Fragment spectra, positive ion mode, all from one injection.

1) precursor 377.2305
79.0548 111 C6H7+
81.0704 130 C6H9+
91.0547 164 C7H7+
93.0703 130 C7H9+
95.0860 103 C7H11+
105.0702 142 C8H9+
107.0858 107 C8H11+
109.0651 198 C7H9O+
119.0857 127 C9H11+
121.0650 84 C8H9O+
129.0700 86 C10H9+
131.0856 142 C10H11+
133.1012 195 C10H13+
145.1011 88 C11H13+
147.1168 124 C11H15+
157.1011 135 C12H13+
175.1116 151 C12H15O+
377.2299 999 precursor
Call: C20H34NaO5+; most likely C20H34O5 as [M+Na]+. No structure assigned. This ion alone may not settle the call. (p = 0.85). Elutes at 625 s.

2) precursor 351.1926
81.0704 748 C6H9+
85.0653 299 C5H9O+
91.0547 324 C7H7+
93.0703 182 C7H9+
95.0859 161 C7H11+
105.0701 198 C8H9+
107.0858 227 C8H11+
109.1014 296 C8H13+
123.1169 310 C9H15+
133.1012 705 C10H13+
149.0960 182 C10H13O+
151.1116 664 C10H15O+
169.1221 407 C10H17O2+ (loss of C11H11NaO)
187.1327 688 C10H19O3+ (loss of C11H9Na)
287.1639 164 C18H23O3+ (loss of C3H5Na)
319.1894 162
319.2260 409
351.1924 999 precursor
Call: Best ion formula, uncertain: C21H28NaO3+. This ion alone may not settle the call. (p = 0.85). Elutes at 629 s.

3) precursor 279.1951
81.0705 232 C6H9+ (loss of C11H18O3)
83.0497 210 C5H7O+ (loss of C12H20O2)
93.0704 152 C7H9+ (loss of C10H18O3)
95.0860 278 C7H11+ (loss of C10H16O3)
107.0859 148 C8H11+ (loss of C9H16O3)
109.0651 160 C7H9O+ (loss of C10H18O2)
109.1015 141 C8H13+ (loss of C9H14O3)
111.0807 90 C7H11O+ (loss of C10H16O2)
121.1014 115 C9H13+ (loss of C8H14O3)
123.1170 96 C9H15+ (loss of C8H12O3)
131.0856 84 C10H11+ (loss of C7H16O3)
135.1168 96 C10H15+ (loss of C7H12O3)
139.0753 226 C8H11O2+ (loss of C9H16O)
149.0233 999
187.1481 90 C14H19+ (loss of C3H8O3)
223.2056 274 C15H27O+ (loss of C2O2)
251.2004 137 C16H27O2+ (loss of CO)
279.1967 329 precursor
Call: Ion formula C17H27O3+; adduct and structure open. (p = 0.99). Elutes at 635 s.

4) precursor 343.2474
81.0704 166 C6H9+
83.0497 152 C5H7O+
91.0547 104 C7H7+
93.0703 145 C7H9+
95.0860 187 C7H11+
109.0651 150 C7H9O+
109.1014 105 C8H13+
133.1012 103 C10H13+
139.0753 291 C8H11O2+
149.0596 115 C9H9O2+ (loss of C10H26O3)
223.2054 352 C15H27O+ (loss of C4H8O4)
251.2004 357 C16H27O2+ (loss of C3H8O3)
261.1849 125 C17H25O2+ (loss of C2H10O3)
269.1533 205
279.1952 999 C17H27O3+ (loss of C2H8O2)
283.1690 103
297.2059 373 C17H29O4+ (loss of C2H6O)
311.1639 393
Call: C19H35O5+; most likely C19H34O5 as [M+H]+. No structure assigned. (p = 0.84). Elutes at 635 s.

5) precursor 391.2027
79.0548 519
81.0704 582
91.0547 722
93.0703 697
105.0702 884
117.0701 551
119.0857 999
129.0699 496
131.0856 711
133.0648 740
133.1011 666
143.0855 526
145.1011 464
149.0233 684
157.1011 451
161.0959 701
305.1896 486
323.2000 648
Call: Formula candidates: C22H32O4P+, score 0.86; C23H32ClO3+, score 0.10. Under C22H32O4P+: peaks explained: 305.1896 C22H25O+, 161.0959 C11H13O+, 157.1011 C12H13+, 145.1011 C11H13+, 143.0855 C11H11+, 133.1011 C10H13+, 133.0648 C9H9O+, 131.0856 C10H11+, 129.0699 C10H9+, 119.0857 C9H11+, 117.0701 C9H9+, 105.0702 C8H9+, 93.0703 C7H9+, 91.0547 C7H7+, 81.0704 C6H9+, 79.0548 C6H7+. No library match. Elutes at 640 s.

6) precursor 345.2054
79.0548 93 C6H7+
81.0705 178 C6H9+
90.0555 999
91.0589 168
93.0704 133 C7H9+
95.0860 125 C7H11+
105.0701 88 C8H9+
107.0858 111 C8H11+
109.0651 134 C7H9O+
121.1014 100 C9H13+
123.0806 102 C8H11O+
131.0855 96 C10H11+
135.0805 202 C9H11O+
153.0546 373 C8H9O3+ (loss of C13H20O)
191.1430 332 C13H19O+ (loss of C8H10O3)
313.1794 148 C20H25O3+ (loss of CH4O)
327.2714 179
345.2050 299 precursor
Call: Best ion formula, uncertain: C21H29O4+. (p = 0.80). Elutes at 644 s.

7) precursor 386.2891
81.0705 104 C6H9+
93.0704 73 C7H9+
95.0860 110 C7H11+
107.0860 74 C8H11+
109.1015 72 C8H13+
111.0443 105 C6H7O2+
121.1012 55 C9H13+
137.0597 478 C8H9O2+
147.1168 55 C11H15+
149.1326 93 C11H17+
153.0910 77 C9H13O2+
159.1168 57 C12H15+
245.1738 56
259.2058 111 C18H27O+ (loss of C3H13NO4)
277.2156 93 C18H29O2+ (loss of C3H11NO3)
305.2109 999 C19H29O3+ (loss of C2H11NO2)
323.2216 393 C19H31O4+ (loss of C2H9NO)
337.2375 65 C20H33O4+ (loss of CH7NO)
Call: Best ion formula, uncertain: C21H40NO5+. (p = 0.64). Elutes at 650 s.
Possible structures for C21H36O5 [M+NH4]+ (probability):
CCOC1(CCCCCCCCCCCCC(=O)O)OC(=O)C(C)=C1C (0.15)
COC(=O)CCCCCCCCCCCCC1(OC)OC(=O)C(C)=C1C (in silico) (0.09)
CCOC(=O)CCCCCCCCCCCCC1(O)OC(=O)C(C)=C1C (0.05)
something else (0.71)

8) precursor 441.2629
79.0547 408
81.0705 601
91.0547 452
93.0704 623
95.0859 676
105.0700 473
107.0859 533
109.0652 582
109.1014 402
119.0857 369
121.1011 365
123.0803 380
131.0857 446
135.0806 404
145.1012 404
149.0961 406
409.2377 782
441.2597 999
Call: Precursor loses CH4O to 409.2377. Formula candidates: C27H37O5+, score 0.88. Under C27H37O5+: peaks explained: 409.2377 C26H33O4+, 149.0961 C10H13O+, 145.1012 C11H13+, 135.0806 C9H11O+, 131.0857 C10H11+, 123.0803 C8H11O+, 121.1011 C9H13+, 119.0857 C9H11+, 109.1014 C8H13+, 109.0652 C7H9O+, 107.0859 C8H11+, 105.0700 C8H9+, 95.0859 C7H11+, 93.0704 C7H9+, 91.0547 C7H7+, 81.0705 C6H9+, 79.0547 C6H7+. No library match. Elutes at 653 s.

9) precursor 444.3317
81.0705 212 C6H9+
93.0704 207 C7H9+
95.0859 179 C7H11+
105.0702 153 C8H9+
107.0859 171 C8H11+
109.0649 175 C7H9O+
119.0856 161 C9H11+
131.0857 158 C10H11+
133.1010 234 C10H13+
135.0806 183 C9H11O+
137.0961 182 C9H13O+
145.1011 160 C11H13+
149.0960 959 C10H13O+
151.1115 239 C10H15O+
305.2110 188
337.2369 336
363.2527 999 C22H35O4+ (loss of C2H11NO2)
395.2793 780 C23H39O5+ (loss of CH7NO)
Call: C24H46NO6+; most likely C24H42O6 as [M+NH4]+. No structure assigned. (p = 0.83). Elutes at 654 s.

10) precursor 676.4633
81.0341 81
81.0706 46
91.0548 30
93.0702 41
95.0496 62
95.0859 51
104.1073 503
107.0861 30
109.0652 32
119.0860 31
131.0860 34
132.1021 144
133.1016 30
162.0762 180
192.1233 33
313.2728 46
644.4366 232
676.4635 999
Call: Low-mass fragments fit 162.0762 C6H12NO4+, 133.1016 C10H13+, 132.1021 C6H14NO2+, 131.0860 C10H11+, 119.0860 C9H11+, 109.0652 C7H9O+, 107.0861 C8H11+, 104.1073 C5H14NO+, 95.0859 C7H11+, 95.0496 C6H7O+, 93.0702 C7H9+, 91.0548 C7H7+. Commonly read as 104.1073 (choline), though other structures fit. Formula candidates: C35H66NO11+, score 0.35. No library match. Elutes at 654 s.

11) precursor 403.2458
79.0547 98 C6H7+
81.0705 158 C6H9+
91.0548 101 C7H7+
93.0703 125 C7H9+
95.0860 136 C7H11+
105.0699 110 C8H9+
107.0859 153 C8H11+
109.0652 176 C7H9O+
109.1017 101 C8H13+
113.0601 79 C6H9O2+
119.0857 93 C9H11+
121.1011 112 C9H13+
125.0962 80 C8H13O+
133.1010 123 C10H13+
157.1010 81 C12H13+
165.1273 86 C11H17O+
263.1999 126 C17H27O2+ (loss of C5H9NaO3)
403.2444 999 precursor
Call: Best ion formula, uncertain: C22H36NaO5+. This ion alone may not settle the call. (p = 0.56). Elutes at 657 s.

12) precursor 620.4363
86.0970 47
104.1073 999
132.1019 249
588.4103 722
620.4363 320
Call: Precursor loses CH4O to 588.4103. Low-mass fragments fit 132.1019 C6H14NO2+, 104.1073 C5H14NO+. Commonly read as 104.1073 (choline), though other structures fit. Formula candidates: C32H62NO10+, score 0.82. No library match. Elutes at 657 s.

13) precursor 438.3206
81.0705 388 C6H9+
89.0602 999
91.0545 227 C7H7+
93.0703 260 C7H9+
95.0860 317 C7H11+
109.0650 559 C7H9O+
116.0710 215 C5H10NO2+
121.1015 261 C9H13+
133.0860 775
144.0656 278 C6H10NO3+
145.1014 264 C11H13+
157.1013 215 C12H13+
176.0916 216 C7H14NO4+
179.1431 222 C12H19O+
239.1488 572
293.2114 216 C18H29O3+ (loss of C7H15NO2)
371.2589 204 C24H35O3+ (loss of CH9NO2)
421.3486 228
Call: Best ion formula, uncertain: C25H44NO5+. (p = 0.60). Elutes at 660 s.

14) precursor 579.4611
81.0705 793 C6H9+
83.0495 333 C5H7O+
93.0704 645 C7H9+
95.0859 999 C7H11+
105.0705 325 C8H9+
107.0859 673 C8H11+
109.0652 415 C7H9O+
109.1016 704 C8H13+
119.0855 369 C9H11+
121.1014 613 C9H13+
123.1169 460 C9H15+
133.1016 452 C10H13+
135.1169 539 C10H15+
147.1165 337 C11H15+
149.1327 327 C11H17+
161.1324 323 C12H17+
163.1479 445 C12H19+
189.1637 308 C14H21+
Call: C35H63O6+; most likely C35H62O6 as [M+H]+. No structure assigned. (p = 0.80). Elutes at 662 s.

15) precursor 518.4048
104.1073 960 C5H14NO+
132.1019 192 C6H14NO2+
518.4048 999 precursor
Call: [M+H]+ of C28H55NO7; a weak lead is LDGCC 18:0, CCCCCCCCCCCCCCCCCC(=O)OCC(O)COC(OCC[N+](C)(C)C)C(=O)[O-] or something close to it. (p = 0.61). Elutes at 663 s.
Possible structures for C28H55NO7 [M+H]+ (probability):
LDGCC 18:0, CCCCCCCCCCCCCCCCCC(=O)OCC(O)COC(OCC[N+](C)(C)C)C(=O)[O-] (0.61)
something else (0.39)

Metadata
Source given for the study: environmental samples
MS platform: Q Exactive
Preparation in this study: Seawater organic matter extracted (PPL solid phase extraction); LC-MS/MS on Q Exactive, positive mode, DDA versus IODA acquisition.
Material: seawater dissolved organic matter
Method: IODA acquisition, positive mode
Title: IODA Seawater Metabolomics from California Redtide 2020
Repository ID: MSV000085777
